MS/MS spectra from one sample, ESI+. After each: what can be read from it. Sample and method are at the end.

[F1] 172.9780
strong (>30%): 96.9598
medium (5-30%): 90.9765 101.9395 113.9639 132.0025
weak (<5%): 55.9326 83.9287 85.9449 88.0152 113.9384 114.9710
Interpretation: Reads as inorganic or metal-containing ion. Confidence 0.80. Retention 2.9 min.

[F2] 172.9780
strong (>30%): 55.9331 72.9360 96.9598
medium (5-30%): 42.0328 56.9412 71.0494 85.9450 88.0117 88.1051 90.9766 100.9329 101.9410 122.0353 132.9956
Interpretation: Reads as inorganic or metal-containing ion. Confidence 0.80. Retention 3.0 min.

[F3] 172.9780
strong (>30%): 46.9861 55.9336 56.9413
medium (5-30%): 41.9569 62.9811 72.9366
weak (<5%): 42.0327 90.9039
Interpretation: Reads as inorganic or metal-containing ion. Confidence 0.80. Retention 3.0 min.

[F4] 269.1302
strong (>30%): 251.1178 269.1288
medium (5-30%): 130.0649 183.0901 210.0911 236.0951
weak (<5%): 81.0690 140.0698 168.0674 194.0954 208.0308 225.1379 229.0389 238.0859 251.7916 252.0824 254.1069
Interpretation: Precursor loses H2O to 251.1178. Low-mass fragments fit 140.0698 C7H10NO2+, 130.0649 C9H8N+. Possible markers: 130.0649 (indole methylene). Ranked ion formulas (unconfirmed): C14H22O3P+ 0.10. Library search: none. Retention 3.0 min.

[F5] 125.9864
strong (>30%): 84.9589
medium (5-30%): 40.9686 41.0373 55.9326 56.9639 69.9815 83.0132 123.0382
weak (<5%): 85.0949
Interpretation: Likely calcium adduct ion: CaC3H4NO2+. Confidence 0.75. Retention 3.0 min.

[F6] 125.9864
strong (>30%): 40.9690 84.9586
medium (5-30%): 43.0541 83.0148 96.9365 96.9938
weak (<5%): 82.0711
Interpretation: Reads as inorganic or metal-containing ion. Confidence 0.65. Retention 3.0 min.

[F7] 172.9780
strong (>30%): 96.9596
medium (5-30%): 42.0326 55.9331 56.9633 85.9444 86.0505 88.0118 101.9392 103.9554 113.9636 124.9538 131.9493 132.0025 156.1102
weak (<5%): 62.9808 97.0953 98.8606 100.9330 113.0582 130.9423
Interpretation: Reads as inorganic or metal-containing ion. Confidence 0.80. Retention 3.0 min.

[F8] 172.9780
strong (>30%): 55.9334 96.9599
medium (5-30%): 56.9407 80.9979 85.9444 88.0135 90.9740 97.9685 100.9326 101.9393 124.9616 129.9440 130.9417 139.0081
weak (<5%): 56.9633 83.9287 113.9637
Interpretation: Reads as inorganic or metal-containing ion. Confidence 0.80. Retention 3.0 min.

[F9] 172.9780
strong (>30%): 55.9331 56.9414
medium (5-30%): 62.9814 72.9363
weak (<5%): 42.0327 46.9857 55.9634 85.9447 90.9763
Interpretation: Reads as inorganic or metal-containing ion. Confidence 0.80. Retention 3.0 min.

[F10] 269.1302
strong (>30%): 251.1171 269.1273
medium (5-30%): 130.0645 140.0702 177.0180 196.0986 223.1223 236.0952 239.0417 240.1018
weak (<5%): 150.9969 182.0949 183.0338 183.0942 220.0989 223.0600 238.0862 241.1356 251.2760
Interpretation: Ion C16H17N2O2+, likely [M+H]+ of C16H16N2O2; structure open. Confidence 0.83. Retention 3.0 min.
Ranked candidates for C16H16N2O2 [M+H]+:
  Rugulovasine B, CNC1Cc2c[nH]c3cccc(c23)C12C=C(C)C(=O)O2: 48%
  CC1=CC2(O)c3cccc4[nH]cc(c34)CC2N(C)C1=O: 17%
  none of these: 35%
Fragment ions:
  m/z 130.0645 C9H8N+
  m/z 140.0702 C7H10NO2+
  m/z 196.0986 C13H12N2+•
  m/z 223.1223 C15H15N2+ (CH2O2 lost)
  m/z 251.1171 C16H15N2O+ (H2O lost)
  m/z 269.1273 precursor

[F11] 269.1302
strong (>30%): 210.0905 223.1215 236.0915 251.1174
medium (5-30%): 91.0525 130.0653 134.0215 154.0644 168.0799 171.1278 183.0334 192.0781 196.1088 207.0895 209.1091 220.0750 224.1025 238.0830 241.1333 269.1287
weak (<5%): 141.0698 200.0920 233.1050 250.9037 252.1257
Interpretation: Ion C16H17N2O2+, likely [M+H]+ of C16H16N2O2; structure open. Confidence 0.76. Retention 3.0 min.
Ranked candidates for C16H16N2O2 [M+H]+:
  Rugulovasine B, CNC1Cc2c[nH]c3cccc(c23)C12C=C(C)C(=O)O2: 39%
  none of these: 61%
Fragment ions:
  m/z 154.0644 C11H8N+
  m/z 168.0799 C12H10N+
  m/z 207.0895 C14H11N2+ (C2H6O2 lost)
  m/z 210.0905 C14H12NO+ (C2H5NO lost)
  m/z 220.0750 C15H10NO+ (CH7NO lost)
  m/z 223.1215 C15H15N2+ (CH2O2 lost)
  m/z 241.1333 C15H17N2O+ (CO lost)
  m/z 251.1174 C16H15N2O+ (H2O lost)
  m/z 269.1287 precursor

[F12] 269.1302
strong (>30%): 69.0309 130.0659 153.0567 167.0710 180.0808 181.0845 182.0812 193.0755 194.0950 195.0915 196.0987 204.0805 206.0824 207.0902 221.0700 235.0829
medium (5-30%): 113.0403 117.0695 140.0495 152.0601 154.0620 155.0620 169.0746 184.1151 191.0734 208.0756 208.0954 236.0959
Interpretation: Ion C16H17N2O2+, likely [M+H]+ of C16H16N2O2; structure open. Confidence 0.88. Retention 3.0 min.
Ranked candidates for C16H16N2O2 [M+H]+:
  Lysergic acid, CN1CC(C(=O)O)C=C2c3cccc4[nH]cc(c34)CC21: 46%
  CN1CC(C(=O)O)=CC2c3cccc4[nH]cc(c34)CC21: 6%
  CN1CC(C(=O)O)CC2=C1Cc1c[nH]c3cccc2c13: 4%
  none of these: 44%
Fragment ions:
  m/z 117.0695 C9H9+
  m/z 140.0495 C10H6N+
  m/z 152.0601 C12H8+•
  m/z 153.0567 C11H7N+•
  m/z 167.0710 C12H9N+•
  m/z 193.0755 C13H9N2+ (C3H8O2 lost)
  m/z 194.0950 C14H12N+ (C2H5NO2 lost)
  m/z 195.0915 C13H11N2+ (C3H6O2 lost)
  m/z 196.0987 C13H12N2+•
  m/z 204.0805 C15H10N+ (CH7NO2 lost)
  m/z 206.0824 C14H10N2+•
  m/z 207.0902 C14H11N2+ (C2H6O2 lost)
  m/z 221.0700 C14H9N2O+ (C2H8O lost)

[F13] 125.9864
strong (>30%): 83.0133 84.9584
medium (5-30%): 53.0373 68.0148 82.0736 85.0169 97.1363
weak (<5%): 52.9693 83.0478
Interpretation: Likely calcium adduct ion: CaC3H4NO2+. A better scan would help confirm this. Confidence 0.73. Retention 3.0 min.

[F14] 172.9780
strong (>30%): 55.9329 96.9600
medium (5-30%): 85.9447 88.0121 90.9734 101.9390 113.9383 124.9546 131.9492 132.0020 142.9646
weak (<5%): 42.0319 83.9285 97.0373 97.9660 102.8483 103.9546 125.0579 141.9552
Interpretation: Reads as inorganic or metal-containing ion. Confidence 0.80. Retention 3.0 min.

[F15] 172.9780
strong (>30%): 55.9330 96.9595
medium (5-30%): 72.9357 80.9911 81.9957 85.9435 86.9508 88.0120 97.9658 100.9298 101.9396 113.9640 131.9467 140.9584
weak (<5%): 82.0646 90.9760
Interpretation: Reads as inorganic or metal-containing ion. Confidence 0.80. Retention 3.0 min.

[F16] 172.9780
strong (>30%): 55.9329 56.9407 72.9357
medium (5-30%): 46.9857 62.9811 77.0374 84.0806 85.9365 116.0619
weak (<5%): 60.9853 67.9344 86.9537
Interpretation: Reads as inorganic or metal-containing ion. Confidence 0.80. Retention 3.0 min.

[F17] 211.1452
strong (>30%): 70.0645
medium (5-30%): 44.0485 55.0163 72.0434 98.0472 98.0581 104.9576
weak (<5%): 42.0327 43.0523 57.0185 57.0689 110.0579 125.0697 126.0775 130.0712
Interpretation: Tentatively Cyclo(proline-leucine), CC(C)CC1NC(=O)C2CCCN2C1=O or a related isomer (C11H18N2O2, [M+H]+). Class: Carboxylic acids and derivatives. Confidence 0.62. Retention 3.0 min.
Ranked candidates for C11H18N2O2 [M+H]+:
  Cyclo(proline-leucine), CC(C)CC1NC(=O)C2CCCN2C1=O: 62%
  CC(C)C1C(=O)N2CCCC2C(=O)N1C: 4%
  none of these: 34%
Fragment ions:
  m/z 44.0485 C2H6N+
  m/z 70.0645 C4H8N+
  m/z 72.0434 C3H6NO+

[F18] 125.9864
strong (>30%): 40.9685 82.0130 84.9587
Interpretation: Reads as inorganic or metal-containing ion. A better scan would help confirm this. Confidence 0.78. Retention 3.0 min.

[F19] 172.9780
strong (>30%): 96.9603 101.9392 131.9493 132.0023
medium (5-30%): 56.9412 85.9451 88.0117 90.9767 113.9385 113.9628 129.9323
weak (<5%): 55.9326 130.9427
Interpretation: Reads as inorganic or metal-containing ion. Confidence 0.80. Retention 3.0 min.

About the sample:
Sample origin: Aspergillus christenseniae
Acquired on: 6545 Q-TOF LC/MS
Study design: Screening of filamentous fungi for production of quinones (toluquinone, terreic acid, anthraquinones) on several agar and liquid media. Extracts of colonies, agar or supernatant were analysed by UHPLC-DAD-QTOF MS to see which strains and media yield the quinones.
Medium: malt extract autolysate agar
Strain: IBT 22043
Setting: agar plate screening
Data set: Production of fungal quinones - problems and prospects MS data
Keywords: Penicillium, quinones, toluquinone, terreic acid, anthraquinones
